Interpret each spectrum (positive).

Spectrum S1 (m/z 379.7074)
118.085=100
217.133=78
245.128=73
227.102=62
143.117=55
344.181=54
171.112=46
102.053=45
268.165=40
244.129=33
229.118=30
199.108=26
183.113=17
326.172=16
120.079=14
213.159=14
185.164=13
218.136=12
Fragments with one fitting formula: 118.085 C5H12NO2+, 102.053 C4H8NO2+. Retention 5.4 min.

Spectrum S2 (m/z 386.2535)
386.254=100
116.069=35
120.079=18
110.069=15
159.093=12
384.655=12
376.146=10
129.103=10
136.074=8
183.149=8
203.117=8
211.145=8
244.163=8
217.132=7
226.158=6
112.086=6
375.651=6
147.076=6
Fragments with one fitting formula: 129.103 C6H13N2O+, 116.069 C5H10NO2+. Formula candidates: C21H32N5O2+ 0.10. Retention 5.0 min.

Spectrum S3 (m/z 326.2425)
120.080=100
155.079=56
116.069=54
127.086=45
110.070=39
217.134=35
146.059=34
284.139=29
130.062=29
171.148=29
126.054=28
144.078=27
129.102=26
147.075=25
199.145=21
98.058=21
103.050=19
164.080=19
Fragments with one fitting formula: 116.069 C5H10NO2+. Formula candidates: C17H32N3O3+ 0.26. Retention 4.9 min.

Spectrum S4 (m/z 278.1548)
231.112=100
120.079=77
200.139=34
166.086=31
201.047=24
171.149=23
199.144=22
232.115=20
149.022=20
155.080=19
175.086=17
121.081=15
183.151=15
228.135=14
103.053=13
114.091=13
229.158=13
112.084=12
Fragments with one fitting formula: 171.149 C9H19N2O+. Retention 5.1 min.

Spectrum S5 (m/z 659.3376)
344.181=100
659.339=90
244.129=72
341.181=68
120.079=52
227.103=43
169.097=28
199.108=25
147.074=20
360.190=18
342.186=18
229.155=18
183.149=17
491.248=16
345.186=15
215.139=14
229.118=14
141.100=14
Ion C32H47N6O9+, likely [M+H]+ of C32H46N6O9; structure open. Retention 5.2 min.
Peaks: 659.339 C32H47N6O9+ (precursor); 183.149 C10H19N2O+; 169.097 C8H13N2O2+; 147.074 C5H11N2O3+; 141.100 C7H13N2O+; 120.079 C8H10N+
Candidates for C32H46N6O9 [M+H]+, with the chance of each: 0.13 CC(N)C(=O)N1CCCC1C(=O)NC(Cc1ccccc1)C(=O)N1CCCC1C(=O)NC(CCC(=O)O)C(=O)NC(C(=O)O)C(C)C (in silico); 0.87 none of these

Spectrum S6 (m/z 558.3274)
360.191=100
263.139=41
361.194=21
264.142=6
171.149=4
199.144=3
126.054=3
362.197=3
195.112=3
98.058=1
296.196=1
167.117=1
Likely CC(C)C(N)C(=O)NC(C(=O)N1CCCC1C(=O)N1CCCC1C(=O)NC(Cc1ccccc1)C(=O)O)C(C)C or a close isomer (C29H43N5O6, [M+H]+). Retention 5.2 min.
Peaks: 360.191 C19H26N3O4+ (C10H18N2O2 lost); 171.149 C9H19N2O+
Candidates for C29H43N5O6 [M+H]+, with the chance of each: 0.79 CC(C)C(N)C(=O)NC(C(=O)N1CCCC1C(=O)N1CCCC1C(=O)NC(Cc1ccccc1)C(=O)O)C(C)C; 0.21 none of these

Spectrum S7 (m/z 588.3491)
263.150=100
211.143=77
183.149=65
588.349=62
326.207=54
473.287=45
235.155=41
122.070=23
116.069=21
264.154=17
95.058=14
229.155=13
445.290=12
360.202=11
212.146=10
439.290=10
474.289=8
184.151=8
Ion formula probably C29H46N7O6+. A better scan would help confirm this. Retention 4.9 min.
Peaks: 588.349 C29H46N7O6+ (precursor); 360.202 C18H26N5O3+; 235.155 C12H19N4O+; 211.143 C11H19N2O2+; 183.149 C10H19N2O+; 122.070 C6H8N3+; 116.069 C5H10NO2+; 95.058 C5H7N2+

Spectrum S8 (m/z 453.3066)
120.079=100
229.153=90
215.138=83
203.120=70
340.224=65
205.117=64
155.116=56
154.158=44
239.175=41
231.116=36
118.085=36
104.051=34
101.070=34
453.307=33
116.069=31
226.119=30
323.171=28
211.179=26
Ion C23H41N4O5+, likely [M+H]+ of C23H40N4O5; structure open. A better scan would help confirm this. Retention 5.4 min.
Peaks: 453.307 C23H41N4O5+ (precursor); 323.171 C15H23N4O4+ (C8H18O lost); 231.116 C18H15+; 229.153 C11H21N2O3+; 215.138 C10H19N2O3+; 211.179 C12H23N2O+; 205.117 C8H17N2O4+; 155.116 C8H15N2O+; 154.158 C10H20N+; 120.079 C8H10N+; 118.085 C5H12NO2+; 116.069 C5H10NO2+; 101.070 C4H9N2O+

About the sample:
Organism: Photorhabdus
Instrument: impact
Preparation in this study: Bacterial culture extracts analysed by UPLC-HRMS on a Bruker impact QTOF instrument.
Project: Xenorhabdus Photorhabdus GoetheUni
Tags: Xenorhabdus, Photorhabus
